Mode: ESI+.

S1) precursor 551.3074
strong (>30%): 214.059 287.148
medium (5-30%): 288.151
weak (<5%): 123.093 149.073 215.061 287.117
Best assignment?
C26H40N8NaO4+; most likely C13H20N4O2 as [2M+Na]+. No structure assigned. Likely class: Benzene and substituted derivatives. This ion alone may not settle the call. (p = 0.85). Eluted at 2.7 min.
Annotated peaks: m/z 123.093 C7H11N2+

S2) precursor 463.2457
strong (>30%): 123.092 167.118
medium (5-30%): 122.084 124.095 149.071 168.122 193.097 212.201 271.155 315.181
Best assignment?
C25H31N6O3+; most likely C25H30N6O3 as [M+H]+. No structure assigned. Likely class: Benzene and substituted derivatives. (p = 0.87). Eluted at 2.8 min.
Annotated peaks: m/z 123.092 C7H11N2+; m/z 149.071 C8H9N2O+; m/z 167.118 C9H15N2O+; m/z 193.097 C10H13N2O2+; m/z 271.155 C15H19N4O+ loss of C10H12N2O2; m/z 315.181 C17H23N4O2+ loss of C8H8N2O

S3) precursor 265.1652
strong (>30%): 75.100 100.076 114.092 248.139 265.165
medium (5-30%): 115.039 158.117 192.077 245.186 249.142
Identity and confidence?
Best ion formula, uncertain: C13H21N4O2+. A better scan would help confirm this. (p = 0.72). Eluted at 2.8 min.
Annotated peaks: m/z 100.076 C5H10NO+ loss of C8H11N3O; m/z 114.092 C6H12NO+ loss of C7H9N3O; m/z 158.117 C8H16NO2+ loss of C5H5N3; m/z 192.077 C9H10N3O2+ loss of C4H11N; m/z 248.139 C13H18N3O2+ loss of NH3; m/z 265.165 precursor

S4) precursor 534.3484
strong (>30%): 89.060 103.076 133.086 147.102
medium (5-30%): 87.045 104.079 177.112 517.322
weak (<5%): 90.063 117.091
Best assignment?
Likely COCCOCCOCCOCCOCCOCCOCCOCCOCCOCCOCCO (C23H48O12, [M+NH4]+). Likely class: Organooxygen compounds. (p = 0.77). Eluted at 2.8 min.
Annotated peaks: m/z 87.045 C4H7O2+; m/z 89.060 C4H9O2+; m/z 103.076 C5H11O2+ (piece *CCOCCOC); m/z 117.091 C6H13O2+; m/z 133.086 C6H13O3+; m/z 147.102 C7H15O3+ (piece *CCOCCOCCOC); m/z 177.112 C8H17O4+; m/z 517.322 C23H49O12+ loss of NH3
Possible structures for C23H48O12 [M+NH4]+ (probability): 0.77 COCCOCCOCCOCCOCCOCCOCCOCCOCCOCCOCCO; 0.23 other

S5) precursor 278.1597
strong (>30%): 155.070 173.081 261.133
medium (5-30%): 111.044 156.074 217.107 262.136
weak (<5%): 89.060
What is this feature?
[M+NH4]+ of C12H20O6; best candidate, uncertain: 1,4,7,10-tetraoxacyclohexadecane-11,16-dione, O=C1CCCCC(=O)OCCOCCOCCO1. (p = 0.61). Eluted at 2.7 min.
Annotated peaks: m/z 89.060 C4H9O2+ loss of C8H15NO4; m/z 111.044 C6H7O2+ loss of C6H17NO4; m/z 217.107 C10H17O5+ loss of C2H7NO; m/z 261.133 C12H21O6+ loss of NH3
Possible structures for C12H20O6 [M+NH4]+ (probability): 0.61 1,4,7,10-tetraoxacyclohexadecane-11,16-dione, O=C1CCCCC(=O)OCCOCCOCCO1; 0.39 other

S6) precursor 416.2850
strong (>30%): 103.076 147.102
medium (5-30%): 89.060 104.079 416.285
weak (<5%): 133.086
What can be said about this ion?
Likely COCCOCCOCCOCCOCCOCCOCCOCCOC (C18H38O9, [M+NH4]+). Likely class: Organooxygen compounds. (p = 0.79). Eluted at 2.8 min.
Annotated peaks: m/z 89.060 C4H9O2+ (piece *COCCOC); m/z 103.076 C5H11O2+ (piece *CCOCCOC); m/z 133.086 C6H13O3+ (piece *COCCOCCOC); m/z 147.102 C7H15O3+ (piece *CCOCCOCCOC); m/z 416.285 precursor
Possible structures for C18H38O9 [M+NH4]+ (probability): 0.79 COCCOCCOCCOCCOCCOCCOCCOCCOC; 0.21 other

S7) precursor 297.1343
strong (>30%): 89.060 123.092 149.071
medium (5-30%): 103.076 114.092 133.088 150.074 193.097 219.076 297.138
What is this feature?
Best ion formula, uncertain: C15H21O6+. This spectrum alone may not be enough to confirm it. Much of the strong signal is not assigned to this ion. Eluted at 2.7 min.

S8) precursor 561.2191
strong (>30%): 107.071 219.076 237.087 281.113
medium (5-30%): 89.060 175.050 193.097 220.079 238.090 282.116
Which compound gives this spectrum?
By mass alone: 107.071 C4H11O3+, 89.060 C4H9O2+. Commonly read as 89.060 (polyethylene glycol unit), though other structures fit. Eluted at 2.8 min.

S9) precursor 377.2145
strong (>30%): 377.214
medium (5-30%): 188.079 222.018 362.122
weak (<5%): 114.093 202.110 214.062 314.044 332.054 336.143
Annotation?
Composition C16H34NaO8+; not identified further. This ion alone may not settle the call. Eluted at 2.7 min.

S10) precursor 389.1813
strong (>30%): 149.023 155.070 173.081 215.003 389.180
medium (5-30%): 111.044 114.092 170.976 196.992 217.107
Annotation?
[M+H]+ of C18H28O9; best candidate, uncertain: 1,4,7,14,17-pentaoxacyclotricosane-8,13,18,23-tetrone, O=C1CCCCC(=O)OCCOC(=O)CCCCC(=O)OCCOCCO1. (p = 0.61). Eluted at 2.8 min.
Annotated peaks: m/z 111.044 C6H7O2+; m/z 149.023 C8H5O3+; m/z 170.976 C2H3O9+; m/z 196.992 C4H5O9+ loss of C14H24; m/z 217.107 C10H17O5+ loss of C8H12O4; m/z 389.180 precursor
Possible structures for C18H28O9 [M+H]+ (probability): 0.61 1,4,7,14,17-pentaoxacyclotricosane-8,13,18,23-tetrone, O=C1CCCCC(=O)OCCOC(=O)CCCCC(=O)OCCOCCO1; 0.39 other

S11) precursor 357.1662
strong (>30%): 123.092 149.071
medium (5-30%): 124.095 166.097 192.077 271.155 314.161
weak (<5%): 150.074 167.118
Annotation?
Best ion formula, uncertain: C17H21N6O3+. (p = 0.53). Eluted at 2.7 min.
Annotated peaks: m/z 123.092 C7H11N2+; m/z 149.071 C8H9N2O+; m/z 166.097 C8H12N3O+ loss of C9H9N3O2; m/z 167.118 C9H15N2O+ loss of C8H6N4O2; m/z 192.077 C9H10N3O2+ loss of C8H11N3O; m/z 271.155 C15H19N4O+ loss of C2H2N2O2; m/z 314.161 C16H20N5O2+ loss of HNCO

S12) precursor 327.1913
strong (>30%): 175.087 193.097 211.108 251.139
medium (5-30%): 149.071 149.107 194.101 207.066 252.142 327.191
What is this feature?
By mass alone: 149.107 C9H13N2+. Candidate ion formulas, none certain: C16H27N2O5+ (74% of fragment height). Eluted at 2.7 min.

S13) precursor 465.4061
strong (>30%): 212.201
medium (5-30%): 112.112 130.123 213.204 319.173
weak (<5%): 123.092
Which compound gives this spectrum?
Candidate ion formulas, none certain: C28H53N2O3+ (66% of fragment height). The first would be C28H52N2O3 as [M+H]+. Assuming C28H53N2O3+: main product ions: 212.201 C13H26NO+, 130.123 C7H16NO+, 123.092 C7H11N2+, 112.112 C7H14N+. Eluted at 2.7 min.

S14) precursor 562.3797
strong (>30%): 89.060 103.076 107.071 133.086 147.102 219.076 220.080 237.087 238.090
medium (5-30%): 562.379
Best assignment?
Best ion formula, uncertain: C25H56NO12+. (p = 0.70). Eluted at 2.8 min.
Annotated peaks: m/z 89.060 C4H9O2+; m/z 103.076 C5H11O2+; m/z 107.071 C4H11O3+; m/z 133.086 C6H13O3+; m/z 147.102 C7H15O3+; m/z 562.379 precursor

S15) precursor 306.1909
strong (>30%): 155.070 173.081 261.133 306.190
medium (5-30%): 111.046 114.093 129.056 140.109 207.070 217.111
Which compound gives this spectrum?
Mass differences fit C2H7N to 261.133. Candidate ion formulas, none certain: C14H28NO6+ (47% of fragment height). Eluted at 2.7 min.

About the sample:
Organism or sample type: Homo sapiens
Instrument: Q Exactive
Study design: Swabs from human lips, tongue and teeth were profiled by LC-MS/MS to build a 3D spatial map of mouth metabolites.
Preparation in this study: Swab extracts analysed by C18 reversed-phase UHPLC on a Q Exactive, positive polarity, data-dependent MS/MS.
Material: mouth swab
Method: C18 RP-UHPLC, Q Exactive, positive mode
Title: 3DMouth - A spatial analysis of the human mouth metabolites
